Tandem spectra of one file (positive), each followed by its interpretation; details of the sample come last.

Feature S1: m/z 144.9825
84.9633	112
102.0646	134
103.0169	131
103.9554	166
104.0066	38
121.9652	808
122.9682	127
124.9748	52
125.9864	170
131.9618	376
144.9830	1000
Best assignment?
Probably not a sample metabolite as such: iron adduct ion, FeC3H7NO2+. Estimated probability 0.95. RT 2.1 min.

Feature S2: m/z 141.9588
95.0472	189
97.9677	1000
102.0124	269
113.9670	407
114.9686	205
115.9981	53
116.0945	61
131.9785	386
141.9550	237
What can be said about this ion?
Likely inorganic or metal-containing ion. Estimated probability 0.80. RT 2.1 min.

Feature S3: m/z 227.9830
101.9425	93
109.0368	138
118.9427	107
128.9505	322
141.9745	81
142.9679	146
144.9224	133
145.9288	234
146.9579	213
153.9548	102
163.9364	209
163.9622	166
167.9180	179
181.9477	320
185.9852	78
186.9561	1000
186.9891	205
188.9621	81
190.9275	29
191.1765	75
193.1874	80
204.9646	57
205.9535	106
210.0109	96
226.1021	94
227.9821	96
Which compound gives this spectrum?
Likely inorganic or metal-containing ion. This scan alone may not settle the call. Estimated probability 0.78. RT 2.2 min.

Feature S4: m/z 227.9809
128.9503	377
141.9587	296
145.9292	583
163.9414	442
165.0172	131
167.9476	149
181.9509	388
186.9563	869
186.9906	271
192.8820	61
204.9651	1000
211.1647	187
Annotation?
Likely inorganic or metal-containing ion. Estimated probability 0.80. RT 2.2 min.

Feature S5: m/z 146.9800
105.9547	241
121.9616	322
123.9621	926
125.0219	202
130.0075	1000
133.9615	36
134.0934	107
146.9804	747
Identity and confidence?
Likely inorganic or metal-containing ion. Estimated probability 0.80. RT 2.2 min.

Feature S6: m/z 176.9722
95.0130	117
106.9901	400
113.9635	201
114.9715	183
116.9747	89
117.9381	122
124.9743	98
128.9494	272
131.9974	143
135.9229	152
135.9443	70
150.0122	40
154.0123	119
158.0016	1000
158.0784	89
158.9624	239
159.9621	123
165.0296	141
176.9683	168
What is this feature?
Precursor loses H2O to 158.9624. No confident formula. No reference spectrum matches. RT 2.2 min.

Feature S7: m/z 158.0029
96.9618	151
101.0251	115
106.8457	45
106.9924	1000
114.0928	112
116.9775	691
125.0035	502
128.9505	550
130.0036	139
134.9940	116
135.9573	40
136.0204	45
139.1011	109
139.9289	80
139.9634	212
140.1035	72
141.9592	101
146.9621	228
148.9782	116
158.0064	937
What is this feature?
Likely inorganic or metal-containing ion. This scan alone may not settle the call. Estimated probability 0.78. RT 2.2 min.

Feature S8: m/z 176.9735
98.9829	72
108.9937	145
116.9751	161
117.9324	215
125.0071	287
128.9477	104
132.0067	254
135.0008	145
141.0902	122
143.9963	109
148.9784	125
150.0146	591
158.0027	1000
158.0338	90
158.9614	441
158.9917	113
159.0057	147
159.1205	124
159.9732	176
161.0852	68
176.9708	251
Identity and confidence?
Precursor loses H2O to 158.9614, CO to 148.9784. No confident formula. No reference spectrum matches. RT 2.2 min.

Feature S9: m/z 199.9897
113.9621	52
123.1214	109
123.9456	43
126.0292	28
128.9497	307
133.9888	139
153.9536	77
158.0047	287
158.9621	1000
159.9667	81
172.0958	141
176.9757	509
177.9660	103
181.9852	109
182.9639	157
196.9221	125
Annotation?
Likely inorganic or metal-containing ion. Estimated probability 0.80. RT 2.2 min.

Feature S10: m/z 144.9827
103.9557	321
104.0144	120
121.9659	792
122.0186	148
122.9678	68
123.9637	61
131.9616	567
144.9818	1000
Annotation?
Probably not a sample metabolite as such: iron adduct ion, FeC3H7NO2+. Estimated probability 0.96. RT 2.2 min.

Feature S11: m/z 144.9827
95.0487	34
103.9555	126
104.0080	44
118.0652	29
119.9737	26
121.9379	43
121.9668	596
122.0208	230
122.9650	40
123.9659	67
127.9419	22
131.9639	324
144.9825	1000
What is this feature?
Probably not a sample metabolite as such: chromium adduct ion, CrC2H7NO3+. Estimated probability 0.86. RT 2.2 min.

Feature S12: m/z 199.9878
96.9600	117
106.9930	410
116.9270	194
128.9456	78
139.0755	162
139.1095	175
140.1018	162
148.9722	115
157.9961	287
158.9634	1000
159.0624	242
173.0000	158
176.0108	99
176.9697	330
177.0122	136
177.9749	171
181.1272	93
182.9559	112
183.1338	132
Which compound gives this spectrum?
Likely inorganic or metal-containing ion. This scan alone may not settle the call. Estimated probability 0.78. RT 2.3 min.

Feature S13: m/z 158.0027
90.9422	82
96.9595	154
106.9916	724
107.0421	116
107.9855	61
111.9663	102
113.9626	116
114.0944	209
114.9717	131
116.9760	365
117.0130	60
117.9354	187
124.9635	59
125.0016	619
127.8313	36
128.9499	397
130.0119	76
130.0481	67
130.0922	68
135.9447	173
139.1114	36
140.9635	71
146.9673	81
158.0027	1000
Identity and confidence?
Likely inorganic or metal-containing ion. Estimated probability 0.80. RT 2.3 min.

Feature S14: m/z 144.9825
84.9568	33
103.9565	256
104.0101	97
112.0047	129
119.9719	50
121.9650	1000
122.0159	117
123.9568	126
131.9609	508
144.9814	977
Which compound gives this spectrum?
Likely inorganic or metal-containing ion. Estimated probability 0.80. RT 2.3 min.

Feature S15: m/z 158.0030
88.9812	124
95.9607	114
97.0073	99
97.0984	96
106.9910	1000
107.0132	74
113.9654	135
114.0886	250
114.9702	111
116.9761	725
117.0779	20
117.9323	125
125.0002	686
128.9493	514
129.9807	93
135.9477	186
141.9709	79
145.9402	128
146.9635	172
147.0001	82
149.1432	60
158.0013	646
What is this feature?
Likely inorganic or metal-containing ion. Estimated probability 0.80. RT 2.3 min.

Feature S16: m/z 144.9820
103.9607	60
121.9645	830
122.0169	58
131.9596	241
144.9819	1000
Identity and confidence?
Probably not a sample metabolite as such: chromium adduct ion, CrC2H7NO3+. This scan alone may not settle the call. Estimated probability 0.77. RT 2.3 min.

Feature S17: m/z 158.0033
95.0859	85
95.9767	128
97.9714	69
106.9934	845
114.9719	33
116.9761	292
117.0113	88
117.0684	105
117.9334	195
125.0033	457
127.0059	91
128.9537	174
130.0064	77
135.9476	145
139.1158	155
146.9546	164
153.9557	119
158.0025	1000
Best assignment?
Likely inorganic or metal-containing ion. This scan alone may not settle the call. Estimated probability 0.78. RT 2.3 min.

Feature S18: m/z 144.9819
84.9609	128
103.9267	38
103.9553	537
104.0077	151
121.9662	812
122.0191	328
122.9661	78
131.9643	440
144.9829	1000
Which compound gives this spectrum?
Likely inorganic or metal-containing ion. Estimated probability 0.80. RT 2.3 min.

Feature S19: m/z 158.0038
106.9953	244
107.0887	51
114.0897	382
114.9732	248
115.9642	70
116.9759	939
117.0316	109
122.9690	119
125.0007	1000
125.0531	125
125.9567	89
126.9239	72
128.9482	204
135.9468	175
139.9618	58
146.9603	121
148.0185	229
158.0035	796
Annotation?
Likely inorganic or metal-containing ion. This scan alone may not settle the call. Estimated probability 0.74. RT 2.3 min.

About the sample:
Mass spectrometer: maXis
Method: C18 reverse phase, ESI positive, maXis
Run type: blank
Title: Children Saliva
